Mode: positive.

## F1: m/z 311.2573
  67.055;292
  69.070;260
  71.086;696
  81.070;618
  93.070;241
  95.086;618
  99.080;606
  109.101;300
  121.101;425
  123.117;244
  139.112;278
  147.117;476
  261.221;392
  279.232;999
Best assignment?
Losses from the precursor: CH4O to 279.232. Tentatively the lipid FA 18:2;O methyl ester (C19H34O3, [M+H]+). Observed at 6.6 min.

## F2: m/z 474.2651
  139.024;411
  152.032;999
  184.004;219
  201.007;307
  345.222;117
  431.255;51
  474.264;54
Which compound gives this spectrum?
Losses from the precursor: C5H7NO3 to 345.222. Peaks explained: 345.222 C20H34NaOS+, 152.032 C5H7NNaO3+. Ion C25H41NNaO4S+, likely [M+Na]+ of C25H41NO4S; structure open. Likely class: Prenol lipids. Observed at 6.7 min.
Chance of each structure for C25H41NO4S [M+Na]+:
0.48 CC(=O)NC(CS(=O)CC=C(C)CCC=C(C)CCC=C(C)CCC=C(C)C)C(=O)O
0.52 none of these

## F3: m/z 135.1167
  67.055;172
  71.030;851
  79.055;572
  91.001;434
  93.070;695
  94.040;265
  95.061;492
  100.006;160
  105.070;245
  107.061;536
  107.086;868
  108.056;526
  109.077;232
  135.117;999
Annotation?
Losses from the precursor: C2H4 to 107.086, C3H6 to 93.070, C4H8 to 79.055, C5H8 to 67.055. Ion formula C10H15+; adduct and structure open. May be an in-source fragment. Observed at 6.5 min.

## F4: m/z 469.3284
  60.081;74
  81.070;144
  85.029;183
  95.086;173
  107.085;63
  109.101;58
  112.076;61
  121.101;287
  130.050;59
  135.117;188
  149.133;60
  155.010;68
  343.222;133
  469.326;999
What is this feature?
Low-mass fragments fit 135.117 C10H15+, 121.101 C9H13+, 95.086 C7H11+, 85.029 C4H5O2+, 81.070 C6H9+. Possible markers: 85.029 (the acylcarnitine marker). Tentative formulas, best first: C25H45N2O6+ (88% of fragment height). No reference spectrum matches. Observed at 6.6 min.

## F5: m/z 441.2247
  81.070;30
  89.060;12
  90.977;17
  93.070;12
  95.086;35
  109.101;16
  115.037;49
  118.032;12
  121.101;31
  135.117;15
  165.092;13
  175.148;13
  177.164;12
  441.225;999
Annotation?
Ion C24H34NaO6+, likely [M+Na]+ of C24H34O6; structure open. Observed at 6.6 min.

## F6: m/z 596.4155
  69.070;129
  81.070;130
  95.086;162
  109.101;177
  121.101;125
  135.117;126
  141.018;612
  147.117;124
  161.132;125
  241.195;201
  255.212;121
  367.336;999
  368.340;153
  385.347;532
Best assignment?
Ion C33H58NO8+, likely [M+NH4]+ of C33H54O8; structure open. Observed at 6.5 min.

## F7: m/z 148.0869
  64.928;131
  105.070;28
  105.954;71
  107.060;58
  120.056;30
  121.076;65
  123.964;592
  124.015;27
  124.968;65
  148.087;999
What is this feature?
Losses from the precursor: HCN to 121.076. Tentative composition C8H10N3+. A better scan would help confirm this. Observed at 6.6 min.

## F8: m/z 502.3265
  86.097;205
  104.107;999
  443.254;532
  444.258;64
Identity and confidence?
Losses from the precursor: C3H9N to 443.254. Assigned ions: 443.254 C21H41NaO6P+, 104.107 C5H14NO+. Ion C24H50NNaO6P+, likely [M+Na]+ of C24H50NO6P; structure open. Likely class: Glycerophospholipids. Observed at 6.4 min.

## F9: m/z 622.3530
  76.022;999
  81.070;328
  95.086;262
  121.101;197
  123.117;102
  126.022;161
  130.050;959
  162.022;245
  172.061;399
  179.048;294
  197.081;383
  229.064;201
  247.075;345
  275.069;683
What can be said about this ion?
Ion C32H52N3O7S+, likely [M+H]+ of C32H51N3O7S; structure open. Observed at 6.7 min.
Chance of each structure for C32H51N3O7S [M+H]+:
0.08 CC(=O)NC(CCC(=O)NC(CS)C(=O)NCC(=O)OCC=C(C)CCC=C(C)CCC=C(C)CCC=C(C)C)C(=O)O (in silico)
0.03 CC(=O)NC(CCC(=O)NC(CSCC=C(C)CCC=C(C)CCC=C(C)CCC=C(C)C)C(=O)NCC(=O)O)C(=O)O (in silico)
0.89 none of these

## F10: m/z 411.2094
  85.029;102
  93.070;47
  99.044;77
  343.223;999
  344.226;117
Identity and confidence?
Low-mass fragments fit 99.044 C5H7O2+, 85.029 C4H5O2+. No confident formula. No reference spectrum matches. Observed at 6.5 min.

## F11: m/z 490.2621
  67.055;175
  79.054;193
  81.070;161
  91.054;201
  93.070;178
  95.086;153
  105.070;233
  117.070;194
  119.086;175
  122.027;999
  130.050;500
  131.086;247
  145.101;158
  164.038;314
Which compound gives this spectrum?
Low-mass fragments fit 131.086 C10H11+, 130.050 C5H8NO3+, 117.070 C9H9+, 105.070 C8H9+, 91.054 C7H7+. Possible markers: 91.054 (benzyl or tropylium). Tentative formulas, best first: C27H40NO5S+ (100% of fragment height). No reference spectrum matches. Observed at 6.4 min.

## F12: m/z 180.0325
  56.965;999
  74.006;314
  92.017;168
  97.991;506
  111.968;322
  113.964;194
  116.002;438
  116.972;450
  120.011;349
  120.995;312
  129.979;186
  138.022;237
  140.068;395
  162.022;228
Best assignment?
Losses from the precursor: H2O to 162.022, C2H2O to 138.022, C2H4O2 to 120.011. Assigned ions: 162.022 C5H8NO3S+, 138.022 C3H8NO3S+, 120.995 C3H5O3S+, 120.011 C3H6NO2S+, 113.964 C3NO2S+, 74.006 C2H4NS+. Ion C5H10NO4S+, likely [M+H]+ of C5H9NO4S; structure open. Observed at 6.7 min.

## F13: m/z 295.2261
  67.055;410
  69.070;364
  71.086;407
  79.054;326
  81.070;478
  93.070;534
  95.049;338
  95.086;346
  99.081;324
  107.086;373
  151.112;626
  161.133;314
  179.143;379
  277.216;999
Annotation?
Losses from the precursor: H2O to 277.216. Peaks explained: 277.216 C18H29O2+, 151.112 C10H15O+. Ion C18H31O3+, likely [M+H]+ of C18H30O3; structure open. Likely class: Fatty Acyls. Observed at 6.5 min.

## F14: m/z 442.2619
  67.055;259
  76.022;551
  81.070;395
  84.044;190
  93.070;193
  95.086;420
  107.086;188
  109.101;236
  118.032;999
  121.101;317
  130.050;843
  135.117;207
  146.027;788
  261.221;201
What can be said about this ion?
Ion C23H40NO5S+, likely [M+H]+ of C23H39NO5S; structure open. Likely class: Carboxylic acids and derivatives. Observed at 6.6 min.

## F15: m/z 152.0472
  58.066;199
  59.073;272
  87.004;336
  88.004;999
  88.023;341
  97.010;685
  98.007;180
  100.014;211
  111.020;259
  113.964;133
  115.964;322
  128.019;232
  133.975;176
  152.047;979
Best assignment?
Low-mass fragments fit 58.066 C3H8N+. No confident formula. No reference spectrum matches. Observed at 6.7 min.

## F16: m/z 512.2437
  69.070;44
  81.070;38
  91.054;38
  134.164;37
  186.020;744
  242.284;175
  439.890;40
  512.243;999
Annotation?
Low-mass fragments fit 91.054 C7H7+, 81.070 C6H9+, 69.070 C5H9+. No confident formula. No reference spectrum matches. Observed at 6.4 min.

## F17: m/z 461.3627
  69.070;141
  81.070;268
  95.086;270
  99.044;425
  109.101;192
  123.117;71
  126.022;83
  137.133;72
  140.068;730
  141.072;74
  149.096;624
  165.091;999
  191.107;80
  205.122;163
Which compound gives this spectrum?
Ion C29H49O4+, likely [M+H]+ of C29H48O4; structure open. Observed at 6.5 min.
Chance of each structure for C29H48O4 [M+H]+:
0.32 13'-carboxy-alpha-tocopherol, Cc1c(C)c2c(c(C)c1O)CCC(C)(CCCC(C)CCCC(C)CCCC(C)C(=O)O)O2
0.09 CC(=O)OCCCOc1c(C)c(C)c2c(c1C)CCC(C)(CCCC(C)CCCC(C)C)O2
0.03 CCCC(Oc1c(C)c(C)c2c(c1C)CCC(C)(CCCC(C)CCCC(C)C)O2)C(=O)O
0.56 none of these

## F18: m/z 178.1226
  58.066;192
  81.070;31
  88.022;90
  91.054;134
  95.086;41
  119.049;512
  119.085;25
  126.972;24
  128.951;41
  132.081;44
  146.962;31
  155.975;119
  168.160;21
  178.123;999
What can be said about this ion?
Losses from the precursor: C3H9N to 119.049. Peaks explained: 119.049 C8H7O+, 91.054 C7H7+, 58.066 C3H8N+. Ion C11H16NO+, likely [M]+ of C11H16NO; structure open. Observed at 6.6 min.
Chance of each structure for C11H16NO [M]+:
0.21 (2-formylphenyl)methyl-trimethylazanium, C[N+](C)(C)Cc1ccccc1C=O
0.14 trimethyl(phenacyl)azanium, C[N+](C)(C)CC(=O)c1ccccc1
0.12 (3-formylphenyl)methyl-trimethylazanium, C[N+](C)(C)Cc1cccc(C=O)c1
0.10 (4-formylphenyl)methyl-trimethylazanium, C[N+](C)(C)Cc1ccc(C=O)cc1
0.43 none of these

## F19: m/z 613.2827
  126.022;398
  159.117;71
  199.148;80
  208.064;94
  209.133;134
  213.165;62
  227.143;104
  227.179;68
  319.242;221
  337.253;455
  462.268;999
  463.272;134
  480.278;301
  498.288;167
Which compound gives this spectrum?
Ion formula C26H49N2O10S2+; adduct and structure open. Observed at 6.4 min.

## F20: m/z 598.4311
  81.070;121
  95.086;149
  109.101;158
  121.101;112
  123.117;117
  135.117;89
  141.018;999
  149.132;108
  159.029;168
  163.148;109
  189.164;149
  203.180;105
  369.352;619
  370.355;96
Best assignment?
Tentative composition C33H60NO8+. Observed at 6.4 min.

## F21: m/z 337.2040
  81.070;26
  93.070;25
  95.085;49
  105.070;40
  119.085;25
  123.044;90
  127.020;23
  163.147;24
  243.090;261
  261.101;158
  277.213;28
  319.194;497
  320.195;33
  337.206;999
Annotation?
Losses from the precursor: H2O to 319.194. Low-mass fragments fit 123.044 C7H7O2+, 105.070 C8H9+, 95.085 C7H11+, 93.070 C7H9+, 81.070 C6H9+. No confident formula. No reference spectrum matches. Observed at 6.5 min.

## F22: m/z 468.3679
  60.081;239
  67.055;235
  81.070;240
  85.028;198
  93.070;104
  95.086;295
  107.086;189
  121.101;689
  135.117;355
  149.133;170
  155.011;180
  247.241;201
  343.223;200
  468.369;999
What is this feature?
Fragments: 135.117 C10H15+, 121.101 C9H13+, 95.086 C7H11+, 81.070 C6H9+. Tentative composition C27H50NO5+. Observed at 6.6 min.

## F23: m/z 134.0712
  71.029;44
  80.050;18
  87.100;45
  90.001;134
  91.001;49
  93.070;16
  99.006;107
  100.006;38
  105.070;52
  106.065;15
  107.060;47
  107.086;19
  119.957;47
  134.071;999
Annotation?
Losses from the precursor: HCN to 107.060. Ion formula C7H8N3+; adduct and structure open. A better scan would help confirm this. Observed at 6.5 min.

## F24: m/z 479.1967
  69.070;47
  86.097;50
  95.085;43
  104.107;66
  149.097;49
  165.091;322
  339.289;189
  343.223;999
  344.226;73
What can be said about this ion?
Low-mass fragments fit 104.107 C5H14NO+, 86.097 C5H12N+. No confident formula. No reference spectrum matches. Observed at 6.7 min.

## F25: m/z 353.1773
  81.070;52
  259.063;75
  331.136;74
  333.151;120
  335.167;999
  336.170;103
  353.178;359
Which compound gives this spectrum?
Losses from the precursor: H2O to 335.167. Low-mass fragments fit 81.070 C6H9+. Tentative formulas, best first: C19H29O4S+ (65% of fragment height). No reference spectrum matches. Observed at 6.5 min.

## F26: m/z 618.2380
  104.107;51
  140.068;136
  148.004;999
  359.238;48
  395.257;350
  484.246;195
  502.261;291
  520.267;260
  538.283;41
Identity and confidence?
[M+Na]+ of C26H45NO10S2; a weak lead is 3-Sulfocholyltaurine, CC(CCC(=O)NCCS(=O)(=O)O)C1CCC2C3C(O)CC4CC(OS(=O)(=O)O)CCC4(C)C3CC(O)C12C or something close to it. Likely class: Steroids and steroid derivatives. Observed at 6.4 min.
Chance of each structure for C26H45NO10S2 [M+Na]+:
0.14 3-Sulfocholyltaurine, CC(CCC(=O)NCCS(=O)(=O)O)C1CCC2C3C(O)CC4CC(OS(=O)(=O)O)CCC4(C)C3CC(O)C12C
0.09 CC(CCC(=O)NCCS(=O)(=O)O)C1CCC2C3C(OS(=O)(=O)O)CC4CC(O)CCC4(C)C3CC(O)C12C
0.07 CC(CCC(=O)NCCS(=O)(=O)O)C1CCC2C3C(OS(=O)(=O)O)C(O)C4CC(O)CCC4(C)C3CCC12C
0.70 none of these

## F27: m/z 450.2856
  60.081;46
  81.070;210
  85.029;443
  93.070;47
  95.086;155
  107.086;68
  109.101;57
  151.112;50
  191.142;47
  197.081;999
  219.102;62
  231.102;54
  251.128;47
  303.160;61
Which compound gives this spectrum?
Peaks explained: 197.081 C10H13O4+, 85.029 C4H5O2+, 81.070 C6H9+. Tentative composition C25H40NO6+. Observed at 6.6 min.

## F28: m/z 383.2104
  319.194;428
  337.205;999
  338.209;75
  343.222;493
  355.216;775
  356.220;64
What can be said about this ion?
Losses from the precursor: CO to 355.216, CH2O2 to 337.205, CH2O2 + H2O to 319.194. No confident formula. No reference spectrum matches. Observed at 6.5 min.

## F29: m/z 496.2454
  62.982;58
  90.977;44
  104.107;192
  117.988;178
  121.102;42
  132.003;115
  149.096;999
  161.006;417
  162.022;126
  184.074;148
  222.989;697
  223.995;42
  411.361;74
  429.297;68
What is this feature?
Low-mass fragments fit 149.096 C10H13O+, 104.107 C5H14NO+. Possible markers: 104.107 (choline). No confident formula. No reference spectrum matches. Observed at 6.7 min.
